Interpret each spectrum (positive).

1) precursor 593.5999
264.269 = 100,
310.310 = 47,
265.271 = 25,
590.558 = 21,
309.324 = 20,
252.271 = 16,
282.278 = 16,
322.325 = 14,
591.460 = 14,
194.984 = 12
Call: Candidate ion formulas, none certain: C38H77N2O2+ 0.22. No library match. Elutes at 10.8 min.

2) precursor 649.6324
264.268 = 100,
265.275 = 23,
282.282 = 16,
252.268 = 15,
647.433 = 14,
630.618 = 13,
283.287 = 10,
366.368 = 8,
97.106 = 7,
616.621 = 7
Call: A weak lead: Cer 42:2;O2, C42H81NO3, [M+H]+. What was isolated is the M+1 isotope of that ion. (p = 0.61). Elutes at 12.9 min.

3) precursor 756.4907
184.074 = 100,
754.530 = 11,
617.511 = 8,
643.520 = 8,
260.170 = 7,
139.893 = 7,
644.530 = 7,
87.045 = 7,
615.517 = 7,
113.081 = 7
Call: Low-mass fragments fit 113.081 C4H9N4+, 87.045 C4H7O2+. No confident formula. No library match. Elutes at 10.7 min.

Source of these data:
Acquired on: maXis
Preparation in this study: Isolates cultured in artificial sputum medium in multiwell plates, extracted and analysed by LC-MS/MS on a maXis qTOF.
Run type: pooled QC
Data set: CF Strains ASM Media
Accession: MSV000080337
